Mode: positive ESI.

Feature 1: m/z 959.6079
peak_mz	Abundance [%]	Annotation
62.0605	21	C2H8NO+
70.0654	8	C4H8N+
72.0812	4	C4H10N+
84.0810	5	C5H10N+
86.0965	14	C5H12N+
104.1069	20	C5H14NO+
117.1560	3
129.1023	6
155.0110	4
308.2950	6	C20H38NO+
339.2905	100	C21H39O3+
449.3677	4
462.2997	23
473.8469	4
480.3095	21
488.9942	4
-> Ion formula probably C46H93N2O14P2+. This scan alone may not settle the call. RT 6.3 min.

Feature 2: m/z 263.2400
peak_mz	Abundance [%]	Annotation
55.0548	6	C4H7+
57.0704	16	C4H9+
67.0547	33	C5H7+
69.0703	5	C5H9+
79.0546	4	C6H7+
81.0702	73	C6H9+
83.0857	17	C6H11+
93.0700	9	C7H9+
95.0856	64	C7H11+
97.1014	6	C7H13+
99.0809	5	C6H11O+
105.0701	7	C8H9+
107.0856	6	C8H11+
109.1013	35	C8H13+
119.0857	14	C9H11+
121.1014	20	C9H13+
123.1170	25	C9H15+
133.1014	16	C10H13+
135.1171	5	C10H15+
137.1328	6	C10H17+
147.1169	16	C11H15+
161.1331	8	C12H17+
163.1482	9	C12H19+
165.1640	5	C12H21+ (loss of C6H10O)
175.1479	5	C13H19+ (loss of C5H12O)
217.0755	6
245.2263	40	C18H29+ (loss of H2O)
263.2372	100	C18H31O+ precursor
-> Ion formula probably C18H31O+. RT 6.3 min.

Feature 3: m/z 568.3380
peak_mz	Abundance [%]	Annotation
60.0812	5	C3H10N+
71.0733	4
86.0968	33	C5H12N+
104.1072	100	C5H14NO+
146.9818	22	C2H5NaO4P+
184.0735	74
359.8853	3
389.0314	3
458.8618	3
509.2642	14	C25H43NaO7P+ (loss of C3H9N)
531.2039	4
568.3386	6	C28H52NNaO7P+ precursor
-> Ion formula probably C28H52NNaO7P+. RT 6.3 min.

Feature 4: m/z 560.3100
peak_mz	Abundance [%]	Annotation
86.0967	22	C5H12N+
104.1071	100	C5H14NO+
501.2395	15	C23H43KO7P+ (loss of C3H9N)
-> Likely the lipid LPC 18:1 (C26H52NO7P, [M+K]+). RT 6.3 min.

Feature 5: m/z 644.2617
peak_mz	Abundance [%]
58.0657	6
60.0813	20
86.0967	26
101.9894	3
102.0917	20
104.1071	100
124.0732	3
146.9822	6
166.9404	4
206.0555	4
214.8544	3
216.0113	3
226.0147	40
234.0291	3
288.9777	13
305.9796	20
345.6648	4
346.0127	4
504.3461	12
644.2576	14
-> Fragments with one fitting formula: 104.1071 C5H14NO+, 102.0917 C5H12NO+, 86.0967 C5H12N+, 60.0813 C3H10N+, 58.0657 C3H8N+. RT 6.4 min.

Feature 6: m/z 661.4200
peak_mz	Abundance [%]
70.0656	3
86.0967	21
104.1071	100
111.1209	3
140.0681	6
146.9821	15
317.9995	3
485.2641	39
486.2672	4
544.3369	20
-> Fragments with one fitting formula: 104.1071 C5H14NO+, 86.0967 C5H12N+. RT 6.4 min.

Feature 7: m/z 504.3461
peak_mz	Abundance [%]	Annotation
67.0546	6	C5H7+
71.0733	6
81.0700	6	C6H9+
83.0857	3
86.0966	82	C5H12N+
95.0855	7	C7H11+
104.1071	21	C5H14NO+
125.0004	24	C2H6O4P+
163.0158	33	C5H8O4P+
181.0265	7	C5H10O5P+
184.0733	7	C5H15NO4P+
363.2901	8	C23H39O3+
445.2701	24
460.2523	10
461.2532	3
504.3454	100	C26H51NO6P+ precursor
-> Ion formula probably C26H51NO6P+. RT 6.4 min.

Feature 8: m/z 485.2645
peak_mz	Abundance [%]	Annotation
50.0718	4
104.1070	8
114.8488	6
146.9816	42	C2H5NaO4P+
161.8503	6
339.2906	21	C21H39O3+
485.2643	100	C23H43NaO7P+ precursor
-> Ion formula probably C23H43NaO7P+. Another ion of the same compound would help confirm this. RT 6.4 min.

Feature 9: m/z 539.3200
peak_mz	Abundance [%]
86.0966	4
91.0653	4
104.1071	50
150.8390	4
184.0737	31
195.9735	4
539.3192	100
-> Fragments with one fitting formula: 104.1071 C5H14NO+, 86.0966 C5H12N+. RT 6.4 min.

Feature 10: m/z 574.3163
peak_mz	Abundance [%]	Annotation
55.0547	6	C4H7+
60.0449	16	C2H6NO+
67.0546	21	C5H7+
69.0703	5	C5H9+
79.0545	6	C6H7+
81.0701	19	C6H9+
86.0967	24	C5H12N+
87.1002	5
88.0395	66	C3H6NO2+
91.0546	10	C7H7+
93.0704	6	C7H9+
95.0857	18	C7H11+
98.9841	22	H4O4P+
104.1072	87	C5H14NO+
105.0699	16	C8H9+
105.1106	8
106.0500	52	C3H8NO3+
119.0855	10	C9H11+
121.1013	16	C9H13+
133.1016	6	C10H13+
135.1168	7	C10H15+
155.0110	9	C3H8O5P+
161.1324	5	C12H17+
173.0219	9	C3H10O6P+
184.0735	100	C5H15NO4P+
185.0769	20
315.2690	8	C22H35O+
389.3063	52	C25H41O3+
-> Likely the lipid LPS 22:4 (C28H48NO9P, [M+H]+). RT 6.4 min.

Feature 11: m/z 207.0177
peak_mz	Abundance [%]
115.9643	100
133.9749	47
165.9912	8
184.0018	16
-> Likely inorganic or metal-containing ion. This scan alone may not settle the call. RT 6.5 min.

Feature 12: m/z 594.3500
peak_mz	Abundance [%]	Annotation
58.0654	5	C3H8N+
81.0703	4	C6H9+
86.0965	26	C5H12N+
104.1071	100	C5H14NO+
146.9820	19	C2H5NaO4P+
284.8838	5
385.8694	5
535.2829	31
594.3555	6	C30H54NNaO7P+ precursor
-> A weak lead: LPC 22:4, C30H54NO7P, [M+Na]+. RT 6.5 min.

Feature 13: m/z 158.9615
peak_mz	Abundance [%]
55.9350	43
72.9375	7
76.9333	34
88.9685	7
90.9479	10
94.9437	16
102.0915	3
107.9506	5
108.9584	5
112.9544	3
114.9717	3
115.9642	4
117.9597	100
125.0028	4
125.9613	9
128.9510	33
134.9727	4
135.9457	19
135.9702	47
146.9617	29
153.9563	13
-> Likely inorganic or metal-containing ion. RT 6.5 min.

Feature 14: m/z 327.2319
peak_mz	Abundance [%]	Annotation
57.0704	9	C4H9+
67.0544	7	C5H7+
69.0705	5	C5H9+
71.0860	7	C5H11+
91.0546	8	C7H7+
93.0700	10	C7H9+
95.0162	14
95.0856	14	C7H11+
117.0704	9	C9H9+
143.0857	6	C11H11+
145.1010	11	C11H13+
147.0810	7	C10H11O+
159.1181	7
160.8766	7
161.1334	7	C12H17+
171.1170	8	C13H15+
175.1474	7
193.9949	6
199.1477	7	C15H19+
211.1481	7	C16H19+
213.1635	9	C16H21+
263.8908	7
312.1064	7
327.2322	100	C22H31O2+ precursor
-> Ion formula probably C22H31O2+. RT 6.5 min.

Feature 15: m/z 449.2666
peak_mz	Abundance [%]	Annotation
57.0340	23	C3H5O+
57.0704	33	C4H9+
67.0547	5	C5H7+
69.0703	3
71.0859	22	C5H11+
81.0700	16	C6H9+
83.0858	9	C6H11+
85.0285	7	C4H5O2+
85.1013	19	C6H13+
95.0857	21	C7H11+
97.1013	3
98.9842	41	H4O4P+
109.1015	9	C8H13+
137.0000	81	C3H6O4P+
155.0106	100	C3H8O5P+
193.0261	15	C6H10O5P+
211.0362	17	C6H12O6P+
313.2738	57	C19H37O3+
449.2661	51	C22H42O7P+ precursor
-> Ion formula probably C22H42O7P+. Another ion of the same compound would help confirm this. RT 6.5 min.

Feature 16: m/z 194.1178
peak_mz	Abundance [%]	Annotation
58.0657	18	C3H8N+
107.0492	2
135.0442	60	C8H7O2+ (loss of C3H9N)
148.9775	7
188.9253	4
194.1178	100	C11H16NO2+ precursor
-> [M]+ of C11H16NO2; best candidate, uncertain: (4-carboxyphenyl)methyl-trimethylazanium, C[N+](C)(C)Cc1ccc(C(=O)O)cc1. RT 6.5 min.
Possible structures for C11H16NO2 [M]+ (probability): (4-carboxyphenyl)methyl-trimethylazanium, C[N+](C)(C)Cc1ccc(C(=O)O)cc1 57%; (3-carboxyphenyl)methyl-trimethylazanium, C[N+](C)(C)Cc1cccc(C(=O)O)c1 6%; other 37%

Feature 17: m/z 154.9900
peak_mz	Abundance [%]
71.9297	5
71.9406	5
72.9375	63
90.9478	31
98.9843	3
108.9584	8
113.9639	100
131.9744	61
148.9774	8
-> Likely inorganic or metal-containing ion. RT 6.5 min.

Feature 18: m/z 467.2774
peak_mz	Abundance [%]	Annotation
57.0704	24	C4H9+
62.0604	6
67.0546	6	C5H7+
69.0703	3
71.0860	25	C5H11+
81.0702	10	C6H9+
83.0858	11	C6H11+
85.1013	15	C6H13+
95.0858	17	C7H11+
97.1014	6	C7H13+
98.9844	16	H4O4P+
109.1015	9	C8H13+
123.1170	5	C9H15+
137.0002	6	C3H6O4P+
155.0106	63	C3H8O5P+
239.2371	3
313.2738	100	C19H37O3+
314.2776	9
327.2906	3
449.2666	9	C22H42O7P+ (loss of H2O)
-> Ion formula probably C22H44O8P+. RT 6.5 min.

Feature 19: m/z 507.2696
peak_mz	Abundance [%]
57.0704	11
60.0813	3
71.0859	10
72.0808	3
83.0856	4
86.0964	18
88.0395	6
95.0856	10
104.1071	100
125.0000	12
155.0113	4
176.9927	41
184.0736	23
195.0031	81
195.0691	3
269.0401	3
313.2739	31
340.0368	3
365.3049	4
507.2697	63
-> Fragments with one fitting formula: 104.1071 C5H14NO+, 95.0856 C7H11+, 88.0395 C3H6NO2+, 86.0964 C5H12N+, 71.0859 C5H11+, 57.0704 C4H9+. RT 6.6 min.

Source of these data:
Organism: Mus musculus
MS platform: Q Exactive
Preparation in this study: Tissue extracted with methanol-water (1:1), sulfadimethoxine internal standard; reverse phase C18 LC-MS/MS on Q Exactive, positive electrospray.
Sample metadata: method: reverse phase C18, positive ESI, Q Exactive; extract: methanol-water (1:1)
Data set: ABX 3D Mouse Plates 1-16
Tags: 3DMouse
Repository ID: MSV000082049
